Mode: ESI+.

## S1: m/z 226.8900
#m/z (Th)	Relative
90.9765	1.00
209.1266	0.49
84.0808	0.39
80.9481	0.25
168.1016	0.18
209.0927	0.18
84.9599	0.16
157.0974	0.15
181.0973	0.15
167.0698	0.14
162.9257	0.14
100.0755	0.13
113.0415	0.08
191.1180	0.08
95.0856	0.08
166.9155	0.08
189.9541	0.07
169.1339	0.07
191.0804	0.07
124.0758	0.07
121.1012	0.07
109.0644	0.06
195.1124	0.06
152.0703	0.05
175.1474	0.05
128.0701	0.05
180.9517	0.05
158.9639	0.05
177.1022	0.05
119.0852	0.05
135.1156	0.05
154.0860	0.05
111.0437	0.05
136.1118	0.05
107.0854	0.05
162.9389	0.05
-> Likely inorganic or metal-containing ion. A better scan would help confirm this. tR 0.6 min.

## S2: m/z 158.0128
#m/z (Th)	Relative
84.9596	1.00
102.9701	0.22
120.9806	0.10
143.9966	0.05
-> Reads as calcium adduct ion (CaC4H8NO3+). tR 0.7 min.

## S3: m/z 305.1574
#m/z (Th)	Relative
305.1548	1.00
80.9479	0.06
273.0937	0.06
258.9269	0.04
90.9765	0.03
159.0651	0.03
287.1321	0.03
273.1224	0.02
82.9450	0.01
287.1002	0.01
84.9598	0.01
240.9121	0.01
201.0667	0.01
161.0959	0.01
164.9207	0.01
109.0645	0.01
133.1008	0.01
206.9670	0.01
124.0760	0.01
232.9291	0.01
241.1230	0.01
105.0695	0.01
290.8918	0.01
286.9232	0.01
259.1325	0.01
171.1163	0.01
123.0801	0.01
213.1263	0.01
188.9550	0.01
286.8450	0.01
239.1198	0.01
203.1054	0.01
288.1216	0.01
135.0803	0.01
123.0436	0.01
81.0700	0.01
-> Small ions: 171.1163 C13H15+, 159.0651 C7H11O4+, 135.0803 C9H11O+, 124.0760 C7H10NO+, 123.0801 C8H11O+, 123.0436 C7H7O2+, 109.0645 C7H9O+, 105.0695 C8H9+, 81.0700 C6H9+. tR 0.8 min.

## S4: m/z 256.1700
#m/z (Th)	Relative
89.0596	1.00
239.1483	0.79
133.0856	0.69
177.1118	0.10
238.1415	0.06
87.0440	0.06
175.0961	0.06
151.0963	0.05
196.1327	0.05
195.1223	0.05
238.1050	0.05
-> No confident match or formula. tR 1.5 min.

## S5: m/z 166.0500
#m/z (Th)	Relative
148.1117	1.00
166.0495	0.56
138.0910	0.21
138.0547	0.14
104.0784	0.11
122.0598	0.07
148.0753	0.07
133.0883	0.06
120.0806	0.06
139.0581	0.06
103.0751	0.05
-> Losses from the precursor: CO to 138.0547. Small ions: 138.0547 C7H8NO2+, 122.0598 C7H8NO+, 103.0751 C5H11O2+. tR 1.9 min.

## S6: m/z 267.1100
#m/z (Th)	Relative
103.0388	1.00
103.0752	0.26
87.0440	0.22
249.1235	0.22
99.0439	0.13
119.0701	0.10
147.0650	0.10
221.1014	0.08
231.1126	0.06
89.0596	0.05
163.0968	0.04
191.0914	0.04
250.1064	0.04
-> Small ions: 147.0650 C6H11O4+, 119.0701 C5H11O3+, 103.0752 C5H11O2+, 103.0388 C4H7O3+, 99.0439 C5H7O2+, 87.0440 C4H7O2+. tR 2.4 min.

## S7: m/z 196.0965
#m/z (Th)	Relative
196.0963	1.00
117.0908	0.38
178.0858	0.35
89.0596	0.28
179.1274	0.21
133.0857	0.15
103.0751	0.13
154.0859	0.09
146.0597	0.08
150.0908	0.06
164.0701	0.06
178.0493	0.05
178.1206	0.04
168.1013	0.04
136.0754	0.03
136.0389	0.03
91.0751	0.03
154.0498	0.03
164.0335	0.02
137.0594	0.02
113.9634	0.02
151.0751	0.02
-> C10H14NO3+; most likely C10H13NO3 as [M+H]+. No structure assigned. tR 2.7 min.
Peak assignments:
  89.0596 C4H9O2+
  91.0751 C4H11O2+
  103.0751 C5H11O2+ (C5H3NO lost)
  136.0389 C7H6NO2+ (C3H8O lost)
  136.0754 C8H10NO+ (C2H4O2 lost)
  137.0594 C8H9O2+ (C2H5NO lost)
  146.0597 C9H8NO+ (CH6O2 lost)
  150.0908 C9H12NO+ (CH2O2 lost)
  151.0751 C9H11O2+ (CH3NO lost)
  154.0498 C7H8NO3+ (C3H6 lost)
  154.0859 C8H12NO2+ (C2H2O lost)
  164.0701 C9H10NO2+ (CH4O lost)
  168.1013 C9H14NO2+ (CO lost)
  178.0858 C10H12NO2+ (H2O lost)
  196.0963 C10H14NO3+ (precursor)

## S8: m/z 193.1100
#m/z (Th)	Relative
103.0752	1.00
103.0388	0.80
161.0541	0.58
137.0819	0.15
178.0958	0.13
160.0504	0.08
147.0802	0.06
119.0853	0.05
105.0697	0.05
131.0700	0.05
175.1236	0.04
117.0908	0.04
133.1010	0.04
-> Small ions: 137.0819 C6H9N4+. tR 2.9 min.

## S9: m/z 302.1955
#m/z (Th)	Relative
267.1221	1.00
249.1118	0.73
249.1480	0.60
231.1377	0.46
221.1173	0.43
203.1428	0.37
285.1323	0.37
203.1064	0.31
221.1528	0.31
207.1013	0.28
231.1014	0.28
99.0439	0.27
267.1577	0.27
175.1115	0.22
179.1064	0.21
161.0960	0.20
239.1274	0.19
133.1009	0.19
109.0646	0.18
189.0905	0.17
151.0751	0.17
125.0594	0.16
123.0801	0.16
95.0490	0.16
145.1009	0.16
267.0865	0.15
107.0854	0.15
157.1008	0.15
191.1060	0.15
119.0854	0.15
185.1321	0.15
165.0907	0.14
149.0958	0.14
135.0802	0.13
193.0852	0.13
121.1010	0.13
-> C15H28NO5+; most likely C15H24O5 as [M+NH4]+. No structure assigned. Likely class: Prenol lipids. tR 4.1 min.
Peak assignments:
  95.0490 C6H7O+
  99.0439 C5H7O2+
  107.0854 C8H11+
  109.0646 C7H9O+
  119.0854 C9H11+
  123.0801 C8H11O+
  125.0594 C7H9O2+
  135.0802 C9H11O+
  149.0958 C10H13O+
  151.0751 C9H11O2+
  157.1008 C12H13+
  161.0960 C11H13O+
  165.0907 C10H13O2+
  175.1115 C12H15O+
  185.1321 C14H17+
  189.0905 C12H13O2+
  191.1060 C12H15O2+
  203.1064 C13H15O2+ (C2H13NO3 lost)
  203.1428 C14H19O+ (CH9NO4 lost)
  207.1013 C12H15O3+ (C3H13NO2 lost)
  221.1173 C13H17O3+ (C2H11NO2 lost)
  221.1528 C14H21O2+ (CH7NO3 lost)
  231.1377 C15H19O2+ (H9NO3 lost)
  239.1274 C13H19O4+ (C2H9NO lost)
  249.1480 C15H21O3+ (2 H2O + NH3 lost)
  267.1577 C15H23O4+ (H2O + NH3 lost)

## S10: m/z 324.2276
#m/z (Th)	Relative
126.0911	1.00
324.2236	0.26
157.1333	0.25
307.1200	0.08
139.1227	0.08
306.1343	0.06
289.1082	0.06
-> C17H30N3O3+; most likely C17H29N3O3 as [M+H]+. No structure assigned. tR 4.5 min.
Peak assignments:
  126.0911 C7H12NO+
  139.1227 C8H15N2+
  157.1333 C8H17N2O+
  324.2236 C17H30N3O3+ (precursor)

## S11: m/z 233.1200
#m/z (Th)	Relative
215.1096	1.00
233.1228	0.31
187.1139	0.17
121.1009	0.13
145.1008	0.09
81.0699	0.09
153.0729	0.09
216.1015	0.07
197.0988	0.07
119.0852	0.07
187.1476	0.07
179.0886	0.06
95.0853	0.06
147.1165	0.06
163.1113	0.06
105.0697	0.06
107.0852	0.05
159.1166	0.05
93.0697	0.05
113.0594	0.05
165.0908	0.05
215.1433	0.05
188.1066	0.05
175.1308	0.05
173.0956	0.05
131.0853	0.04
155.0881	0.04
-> Tentative composition C11H21O3S+. tR 4.7 min.
Peak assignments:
  81.0699 C6H9+
  93.0697 C7H9+
  95.0853 C7H11+
  105.0697 C8H9+
  107.0852 C8H11+
  113.0594 C6H9O2+
  119.0852 C9H11+
  131.0853 C10H11+
  147.1165 C11H15+ (H6O3S lost)
  153.0729 C9H13S+ (C2H8O3 lost)
  155.0881 C9H15S+ (C2H6O3 lost)
  163.1113 C11H15O+ (H6O2S lost)
  165.0908 C10H13O2+ (CH8OS lost)
  179.0886 C11H15S+ (3 H2O lost)
  187.1139 C10H19OS+ (CH2O2 lost)
  197.0988 C11H17OS+ (2 H2O lost)
  215.1096 C11H19O2S+ (H2O lost)
  233.1228 C11H21O3S+ (precursor)

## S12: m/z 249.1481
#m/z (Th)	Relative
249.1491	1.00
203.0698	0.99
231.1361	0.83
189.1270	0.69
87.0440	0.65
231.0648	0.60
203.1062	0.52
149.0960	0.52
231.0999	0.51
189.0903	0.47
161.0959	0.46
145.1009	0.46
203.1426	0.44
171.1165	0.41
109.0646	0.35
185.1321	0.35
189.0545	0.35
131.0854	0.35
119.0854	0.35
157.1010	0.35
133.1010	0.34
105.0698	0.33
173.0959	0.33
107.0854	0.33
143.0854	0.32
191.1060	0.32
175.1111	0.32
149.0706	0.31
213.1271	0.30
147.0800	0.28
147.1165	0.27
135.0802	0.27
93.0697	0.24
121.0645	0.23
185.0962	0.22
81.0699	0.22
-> C15H21O3+; most likely C15H20O3 as [M+H]+. No structure assigned. tR 5.1 min.
Peak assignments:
  81.0699 C6H9+
  87.0440 C4H7O2+
  93.0697 C7H9+
  105.0698 C8H9+
  107.0854 C8H11+
  109.0646 C7H9O+
  119.0854 C9H11+
  121.0645 C8H9O+
  131.0854 C10H11+
  135.0802 C9H11O+
  143.0854 C11H11+
  147.0800 C10H11O+
  147.1165 C11H15+
  149.0960 C10H13O+
  157.1010 C12H13+ (C3H8O3 lost)
  161.0959 C11H13O+ (C4H8O2 lost)
  171.1165 C13H15+ (C2H6O3 lost)
  173.0959 C12H13O+ (C3H8O2 lost)
  175.1111 C12H15O+ (C3H6O2 lost)
  185.0962 C13H13O+ (C2H8O2 lost)
  185.1321 C14H17+ (CH2O2 + H2O lost)
  189.0903 C12H13O2+ (C3H8O lost)
  189.1270 C13H17O+ (C2H4O2 lost)
  191.1060 C12H15O2+ (C3H6O lost)
  203.1062 C13H15O2+ (C2H6O lost)
  203.1426 C14H19O+ (CH2O2 lost)
  213.1271 C15H17O+ (2 H2O lost)
  249.1491 C15H21O3+ (precursor)

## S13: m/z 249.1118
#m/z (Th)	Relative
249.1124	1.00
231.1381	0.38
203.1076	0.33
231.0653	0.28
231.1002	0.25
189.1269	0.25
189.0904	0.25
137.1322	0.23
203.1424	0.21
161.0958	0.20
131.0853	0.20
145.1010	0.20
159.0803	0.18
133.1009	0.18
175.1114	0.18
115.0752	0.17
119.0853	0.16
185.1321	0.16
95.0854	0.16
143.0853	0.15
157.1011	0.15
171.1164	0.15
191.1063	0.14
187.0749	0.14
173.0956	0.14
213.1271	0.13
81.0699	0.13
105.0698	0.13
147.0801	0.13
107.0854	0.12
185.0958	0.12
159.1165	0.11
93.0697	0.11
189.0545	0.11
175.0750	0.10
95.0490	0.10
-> Composition C14H17O4+; not identified further. tR 5.4 min.
Peak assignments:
  81.0699 C6H9+
  93.0697 C7H9+
  95.0490 C6H7O+
  95.0854 C7H11+
  105.0698 C8H9+
  107.0854 C8H11+
  115.0752 C6H11O2+
  119.0853 C9H11+
  131.0853 C10H11+
  143.0853 C11H11+
  147.0801 C10H11O+
  157.1011 C12H13+ (C2H4O4 lost)
  159.0803 C11H11O+ (C3H6O3 lost)
  161.0958 C11H13O+ (C3H4O3 lost)
  171.1164 C13H15+ (CH2O4 lost)
  173.0956 C12H13O+ (C2H4O3 lost)
  175.0750 C11H11O2+ (C3H6O2 lost)
  175.1114 C12H15O+ (C2H2O3 lost)
  185.0958 C13H13O+ (CH2O2 + H2O lost)
  187.0749 C12H11O2+ (C2H6O2 lost)
  189.0545 C11H9O3+ (C3H8O lost)
  189.0904 C12H13O2+ (C2H4O2 lost)
  191.1063 C12H15O2+ (C2H2O2 lost)
  231.1002 C14H15O3+ (H2O lost)
  249.1124 C14H17O4+ (precursor)

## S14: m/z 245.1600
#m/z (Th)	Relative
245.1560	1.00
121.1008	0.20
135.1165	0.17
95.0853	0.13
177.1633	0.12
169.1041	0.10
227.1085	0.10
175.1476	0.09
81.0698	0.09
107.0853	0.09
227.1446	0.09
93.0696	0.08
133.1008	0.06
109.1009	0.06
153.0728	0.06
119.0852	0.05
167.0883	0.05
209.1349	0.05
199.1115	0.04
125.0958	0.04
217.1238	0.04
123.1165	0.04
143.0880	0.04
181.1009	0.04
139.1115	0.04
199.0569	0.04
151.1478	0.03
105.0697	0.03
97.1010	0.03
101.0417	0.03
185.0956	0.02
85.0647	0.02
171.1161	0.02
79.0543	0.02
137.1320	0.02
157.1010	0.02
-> Candidate ion formulas, none certain: C10H21N4O3+ (score 0.22, explains 46%). Small ions: 137.1320 C10H17+. tR 6.0 min.

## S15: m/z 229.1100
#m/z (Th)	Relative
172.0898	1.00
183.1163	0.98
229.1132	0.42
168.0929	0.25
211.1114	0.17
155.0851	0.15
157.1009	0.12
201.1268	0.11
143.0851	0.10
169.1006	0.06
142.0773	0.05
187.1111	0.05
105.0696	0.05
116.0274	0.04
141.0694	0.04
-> Small ions: 169.1006 C13H13+, 157.1009 C12H13+, 155.0851 C12H11+. tR 6.0 min.
